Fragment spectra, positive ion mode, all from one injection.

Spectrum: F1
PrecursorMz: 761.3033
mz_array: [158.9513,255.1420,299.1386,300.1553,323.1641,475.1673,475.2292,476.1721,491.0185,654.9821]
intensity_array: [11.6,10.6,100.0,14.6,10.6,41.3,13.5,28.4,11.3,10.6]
ann: [null,null,"C17H19N2O3+","C13H22N3O5+","C21H23O3+",null,null,"C27H26NO7+",null,null]
Interpretation: Tentative composition C39H45N4O12+. (p = 0.58). tR 6.0 min.
Structure candidates for C39H44N4O12 [M+H]+, most likely first: Bilirubin glucuronide, C=CC1=C(C)C(=Cc2[nH]c(Cc3[nH]c(C=C4NC(=O)C(C)=C4C=C)c(C)c3CCC(=O)O)c(CCC(=O)OC3OC(C(=O)O)C(O)C(O)C3O)c2C)NC1=O: 0.24; mono(glucosyluronic acid)bilirubin, C=CC1=C(C)C(=Cc2[nH]c(Cc3[nH]c(C=C4NC(=O)C(C)=C4C=C)c(C)c3CCC(=O)OC3OC(C(=O)O)C(O)C(O)C3O)c(CCC(=O)O)c2C)NC1=O: 0.11; C=CC1=C(C)C(=Cc2[nH]c(Cc3[nH]c(C=C4NC(=O)C(C)=C4C=C)c(C)c3CCC(=O)O)c(CCC(=O)OC3C(O)OC(C(=O)O)C(O)C3O)c2C)NC1=O: 0.05; C=CC1=C(C)C(=Cc2[nH]c(Cc3[nH]c(C=C4NC(=O)C(C)=C4C=C)c(C)c3CCC(=O)OC3C(O)C(O)OC(C(=O)O)C3O)c(CCC(=O)O)c2C)NC1=O: 0.04; something else: 0.56

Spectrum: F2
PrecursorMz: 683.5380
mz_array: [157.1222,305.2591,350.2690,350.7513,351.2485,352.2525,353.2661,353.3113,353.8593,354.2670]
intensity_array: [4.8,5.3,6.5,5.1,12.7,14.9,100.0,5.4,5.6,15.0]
ann: ["C9H17O2+",null,null,null,"C19H36NaO4+",null,"C19H38NaO4+",null,null,null]
Interpretation: Tentative composition C38H76NaO8+. This scan alone may not settle the call. (p = 0.81). tR 8.5 min.

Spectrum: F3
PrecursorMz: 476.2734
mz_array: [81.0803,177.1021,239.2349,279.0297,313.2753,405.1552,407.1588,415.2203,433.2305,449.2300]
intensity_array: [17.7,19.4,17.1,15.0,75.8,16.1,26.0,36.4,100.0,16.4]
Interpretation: Tentatively the lipid LPE 16:0 (C21H44NO7P, [M+Na]+). tR 6.8 min.

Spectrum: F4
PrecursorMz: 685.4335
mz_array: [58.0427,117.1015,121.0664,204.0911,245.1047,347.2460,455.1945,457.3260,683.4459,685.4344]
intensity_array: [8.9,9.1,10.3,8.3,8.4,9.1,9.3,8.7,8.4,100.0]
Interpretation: The ion is C42H63NaO4P+. This ion alone may not settle the call. tR 10.1 min.

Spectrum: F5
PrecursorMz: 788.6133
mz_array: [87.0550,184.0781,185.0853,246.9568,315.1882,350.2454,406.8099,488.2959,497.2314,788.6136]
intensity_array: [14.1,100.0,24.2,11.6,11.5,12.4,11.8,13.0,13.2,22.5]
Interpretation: Tentative composition C44H87NO8P+. Much of the strong signal is not assigned to this ion. tR 8.1 min.

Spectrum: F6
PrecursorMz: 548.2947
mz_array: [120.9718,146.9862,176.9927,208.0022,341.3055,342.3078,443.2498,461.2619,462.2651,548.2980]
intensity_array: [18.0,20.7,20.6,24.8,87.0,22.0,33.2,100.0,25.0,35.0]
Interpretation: The ion is C24H48NNaO9P+. tR 7.4 min.

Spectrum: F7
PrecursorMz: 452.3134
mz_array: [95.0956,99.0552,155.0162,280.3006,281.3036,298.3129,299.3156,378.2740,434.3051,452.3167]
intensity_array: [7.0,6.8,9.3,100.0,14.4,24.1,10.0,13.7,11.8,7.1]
ann: [null,null,null,"C19H38N+",null,null,null,null,"C22H45NO5P+ (H2O lost)","C22H47NO6P+ precursor"]
Interpretation: Tentative composition C22H47NO6P+. (p = 0.84). tR 7.3 min.

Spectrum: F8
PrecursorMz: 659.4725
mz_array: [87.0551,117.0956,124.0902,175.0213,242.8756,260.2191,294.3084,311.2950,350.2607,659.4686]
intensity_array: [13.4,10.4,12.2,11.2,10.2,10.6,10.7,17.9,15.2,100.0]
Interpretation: Tentative composition C34H68NaO10+. This ion alone may not settle the call. tR 9.6 min.

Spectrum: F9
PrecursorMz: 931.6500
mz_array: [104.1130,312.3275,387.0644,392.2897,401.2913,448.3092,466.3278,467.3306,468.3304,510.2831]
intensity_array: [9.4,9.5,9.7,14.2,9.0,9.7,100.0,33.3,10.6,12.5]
ann: [null,"C20H42NO+",null,null,null,"C23H48NO3P2+","C23H49NO6P+",null,null,null]
Interpretation: Tentative composition C46H97N2O12P2+. This scan alone may not settle the call. (p = 0.79). tR 7.6 min.

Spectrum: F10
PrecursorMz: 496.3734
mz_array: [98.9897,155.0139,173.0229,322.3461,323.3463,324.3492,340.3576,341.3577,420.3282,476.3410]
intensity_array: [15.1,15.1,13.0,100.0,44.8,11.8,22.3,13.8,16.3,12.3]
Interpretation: Tentative composition C25H55NO6P+. This scan alone may not settle the call. tR 8.3 min.

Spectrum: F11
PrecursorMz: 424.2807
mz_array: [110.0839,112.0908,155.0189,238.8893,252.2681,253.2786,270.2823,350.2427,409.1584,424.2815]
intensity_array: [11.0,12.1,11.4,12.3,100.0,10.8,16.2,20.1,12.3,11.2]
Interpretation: Tentative composition C20H43NO6P+. tR 6.6 min.

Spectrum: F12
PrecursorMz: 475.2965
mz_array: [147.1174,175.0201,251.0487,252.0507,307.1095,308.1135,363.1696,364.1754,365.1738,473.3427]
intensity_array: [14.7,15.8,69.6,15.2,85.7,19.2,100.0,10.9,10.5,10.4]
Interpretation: Tentative composition C28H44O4P+. tR 8.7 min.

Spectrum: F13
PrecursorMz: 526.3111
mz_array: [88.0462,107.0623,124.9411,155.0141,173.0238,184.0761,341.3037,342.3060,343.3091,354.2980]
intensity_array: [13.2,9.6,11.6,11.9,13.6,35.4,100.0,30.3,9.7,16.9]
ann: [null,null,null,null,null,"C12H10NO+","C21H41O3+",null,null,"C21H40NO3+"]
Interpretation: Probably LPS 18:0, C24H48NO9P, as [M+H]+. (p = 0.75). tR 7.3 min.

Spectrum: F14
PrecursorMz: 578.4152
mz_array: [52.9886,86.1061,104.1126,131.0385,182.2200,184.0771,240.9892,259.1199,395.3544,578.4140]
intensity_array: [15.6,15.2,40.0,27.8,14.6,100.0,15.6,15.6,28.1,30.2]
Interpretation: The ion is C30H61NO7P+. This scan alone may not settle the call. tR 8.3 min.

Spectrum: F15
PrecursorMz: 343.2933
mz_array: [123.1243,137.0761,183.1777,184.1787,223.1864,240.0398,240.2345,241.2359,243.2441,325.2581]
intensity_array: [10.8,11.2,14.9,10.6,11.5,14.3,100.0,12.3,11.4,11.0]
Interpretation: Tentative composition C19H39N2O3+. tR 5.5 min.

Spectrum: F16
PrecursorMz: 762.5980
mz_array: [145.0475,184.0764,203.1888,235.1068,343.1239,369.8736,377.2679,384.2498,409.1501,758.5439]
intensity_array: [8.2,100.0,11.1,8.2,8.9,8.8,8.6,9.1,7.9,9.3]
ann: [null,"C12H10NO+",null,null,null,null,"C23H37O4+","C17H39NO6P+",null,null]
Interpretation: Probably PC 34:0, C42H84NO8P, as [M+H]+. (p = 0.75). tR 8.4 min.

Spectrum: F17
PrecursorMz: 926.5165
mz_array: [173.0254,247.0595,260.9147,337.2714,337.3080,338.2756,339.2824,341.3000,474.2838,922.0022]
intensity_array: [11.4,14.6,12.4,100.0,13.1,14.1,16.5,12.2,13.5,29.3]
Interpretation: Tentative composition C45H83O15P2+. The selected precursor is its M+1 isotope peak. tR 8.4 min.

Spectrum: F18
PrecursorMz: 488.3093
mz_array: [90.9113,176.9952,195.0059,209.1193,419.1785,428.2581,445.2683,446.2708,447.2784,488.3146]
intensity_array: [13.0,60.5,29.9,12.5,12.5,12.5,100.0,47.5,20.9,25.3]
ann: [null,null,null,null,null,null,"C21H43NaO6P+ (C2H5N lost)",null,null,"C23H48NNaO6P+ precursor"]
Interpretation: Probably LPE O-18:1, C23H48NO6P, as [M+Na]+. (p = 0.75). tR 7.6 min.

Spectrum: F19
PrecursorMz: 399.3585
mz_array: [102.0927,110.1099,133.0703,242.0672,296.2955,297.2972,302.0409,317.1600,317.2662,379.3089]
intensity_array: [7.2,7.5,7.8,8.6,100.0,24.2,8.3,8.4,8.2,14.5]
ann: [null,null,null,null,"C19H38NO+",null,null,null,null,null]
Interpretation: C23H47N2O3+; most likely C23H46N2O3 as [M+H]+. No structure assigned. Likely class: Carboxylic acids and derivatives. (p = 0.90). tR 6.7 min.
Structure candidates for C23H46N2O3 [M+H]+, most likely first: pendecamaine, CCCCCCCCCCCCCCCC(=O)NCCC[N+](C)(C)CC(=O)[O-]: 0.49; something else: 0.51

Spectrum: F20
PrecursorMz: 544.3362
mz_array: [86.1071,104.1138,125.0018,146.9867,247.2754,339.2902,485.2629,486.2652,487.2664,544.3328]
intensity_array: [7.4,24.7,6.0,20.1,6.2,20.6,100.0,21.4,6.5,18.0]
ann: [null,null,null,null,null,"C21H39O3+","C23H43NaO7P+ (C3H9N lost)",null,null,"C26H52NNaO7P+ precursor"]
Interpretation: C26H52NNaO7P+; most likely C26H52NO7P as [M+Na]+. No structure assigned. (p = 0.75). tR 7.0 min.

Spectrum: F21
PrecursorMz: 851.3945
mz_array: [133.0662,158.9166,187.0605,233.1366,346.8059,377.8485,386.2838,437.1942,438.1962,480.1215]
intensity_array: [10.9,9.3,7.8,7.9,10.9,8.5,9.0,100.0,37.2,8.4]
ann: [null,null,"C8H11O5+",null,null,null,null,null,null,null]
Interpretation: Tentative composition C48H60NaO12+. This scan alone may not settle the call. (p = 0.70). tR 6.1 min.

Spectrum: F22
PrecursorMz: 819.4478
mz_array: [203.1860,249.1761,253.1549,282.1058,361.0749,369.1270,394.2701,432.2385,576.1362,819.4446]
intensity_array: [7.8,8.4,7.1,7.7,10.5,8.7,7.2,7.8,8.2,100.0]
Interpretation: Tentative composition C42H68NaO14+. This scan alone may not settle the call. tR 5.6 min.

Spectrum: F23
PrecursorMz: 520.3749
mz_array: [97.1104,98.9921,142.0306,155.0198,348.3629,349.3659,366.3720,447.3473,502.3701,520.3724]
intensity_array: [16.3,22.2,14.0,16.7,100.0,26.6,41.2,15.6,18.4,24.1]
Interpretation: Tentative composition C27H55NO6P+. This scan alone may not settle the call. tR 8.5 min.

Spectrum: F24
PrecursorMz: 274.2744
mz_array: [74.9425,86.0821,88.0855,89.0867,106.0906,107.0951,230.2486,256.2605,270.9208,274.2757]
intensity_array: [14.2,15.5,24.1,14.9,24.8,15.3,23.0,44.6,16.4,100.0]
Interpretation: Tentative composition C16H36NO2+. Much of the strong signal is not assigned to this ion. tR 5.6 min.

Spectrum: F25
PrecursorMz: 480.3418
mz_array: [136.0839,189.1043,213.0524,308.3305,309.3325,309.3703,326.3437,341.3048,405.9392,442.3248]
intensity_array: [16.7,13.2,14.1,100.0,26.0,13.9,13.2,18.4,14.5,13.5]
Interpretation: Tentative composition C24H51NO6P+. This scan alone may not settle the call. tR 8.0 min.

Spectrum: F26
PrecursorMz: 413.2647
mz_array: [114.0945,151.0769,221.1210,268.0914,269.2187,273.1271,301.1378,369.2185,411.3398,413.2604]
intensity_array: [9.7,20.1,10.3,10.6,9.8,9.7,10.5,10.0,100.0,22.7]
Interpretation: The ion is C24H38NaO4+. This scan alone may not settle the call. Much of the strong signal is not assigned to this ion. tR 9.9 min.

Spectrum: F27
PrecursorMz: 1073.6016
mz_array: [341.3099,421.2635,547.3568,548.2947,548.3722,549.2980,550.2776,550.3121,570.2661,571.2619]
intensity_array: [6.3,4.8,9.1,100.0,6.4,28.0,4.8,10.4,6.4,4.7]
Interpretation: The ion is C48H96N2NaO18P2+. This ion alone may not settle the call. Much of the strong signal is not assigned to this ion. tR 7.4 min.

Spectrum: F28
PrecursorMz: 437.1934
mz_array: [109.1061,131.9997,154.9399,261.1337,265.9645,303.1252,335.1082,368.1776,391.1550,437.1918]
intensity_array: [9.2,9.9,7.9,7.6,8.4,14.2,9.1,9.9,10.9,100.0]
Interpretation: Tentative composition C24H30NaO6+. This scan alone may not settle the call. tR 6.1 min.

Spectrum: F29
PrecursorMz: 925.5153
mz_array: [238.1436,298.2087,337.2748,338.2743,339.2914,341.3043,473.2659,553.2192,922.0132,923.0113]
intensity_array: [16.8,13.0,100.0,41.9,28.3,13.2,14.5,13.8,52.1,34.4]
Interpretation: Tentative composition C45H83O15P2+. This scan alone may not settle the call. tR 8.2 min.

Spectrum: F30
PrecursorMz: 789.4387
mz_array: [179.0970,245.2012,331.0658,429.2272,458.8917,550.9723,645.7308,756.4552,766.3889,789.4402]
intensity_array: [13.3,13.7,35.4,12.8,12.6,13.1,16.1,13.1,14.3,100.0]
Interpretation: Tentative composition C41H66NaO13+. This scan alone may not settle the call. tR 5.7 min.

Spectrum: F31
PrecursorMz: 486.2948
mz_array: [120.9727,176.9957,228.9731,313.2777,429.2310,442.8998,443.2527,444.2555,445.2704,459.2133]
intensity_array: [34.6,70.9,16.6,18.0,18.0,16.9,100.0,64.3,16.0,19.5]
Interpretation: Tentative composition C23H46NNaO6P+. tR 7.1 min.

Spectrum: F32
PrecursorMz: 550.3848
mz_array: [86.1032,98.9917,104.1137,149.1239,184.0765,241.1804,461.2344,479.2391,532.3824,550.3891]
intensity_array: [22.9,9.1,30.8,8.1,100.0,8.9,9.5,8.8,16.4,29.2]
ann: [null,null,null,null,"C12H10NO+","C14H25O3+",null,null,null,"C28H57NO7P+ precursor"]
Interpretation: Tentatively the lipid LPC 20:1 (C28H56NO7P, [M+H]+). (p = 0.68). tR 7.6 min.

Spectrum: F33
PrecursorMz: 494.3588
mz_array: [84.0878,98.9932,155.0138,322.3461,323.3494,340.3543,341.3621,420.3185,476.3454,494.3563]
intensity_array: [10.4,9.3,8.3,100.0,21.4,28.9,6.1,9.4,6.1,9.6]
ann: [null,null,null,"C22H44N+",null,null,null,null,null,"C25H53NO6P+ precursor"]
Interpretation: Tentatively the lipid LPE O-20:1 (C25H52NO6P, [M+H]+). This scan alone may not settle the call. (p = 0.69). tR 8.4 min.

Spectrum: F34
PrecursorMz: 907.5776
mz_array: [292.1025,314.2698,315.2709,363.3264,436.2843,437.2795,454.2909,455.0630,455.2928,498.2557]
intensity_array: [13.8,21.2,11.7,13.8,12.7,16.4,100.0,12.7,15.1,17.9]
ann: [null,"C18H36NO3+",null,"C24H43O2+",null,null,null,null,null,null]
Interpretation: Tentative composition C42H89N2O14P2+. This scan alone may not settle the call. (p = 0.81). tR 6.8 min.

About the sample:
Species: Mus musculus
Mass spectrometer: maXis
Study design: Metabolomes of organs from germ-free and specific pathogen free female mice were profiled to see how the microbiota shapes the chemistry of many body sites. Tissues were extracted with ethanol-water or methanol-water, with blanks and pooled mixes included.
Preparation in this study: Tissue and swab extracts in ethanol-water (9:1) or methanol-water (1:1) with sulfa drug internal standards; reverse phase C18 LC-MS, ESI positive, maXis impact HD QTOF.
Sample metadata: extract: methanol-water (1:1); sex: female; method: extraction methanol-water (1:1); C18 positive ESI; health: healthy; genotype: germ free
Dataset: 3D Germ Free and Specific Pathogen Free Mice
Keywords: mouse
Repository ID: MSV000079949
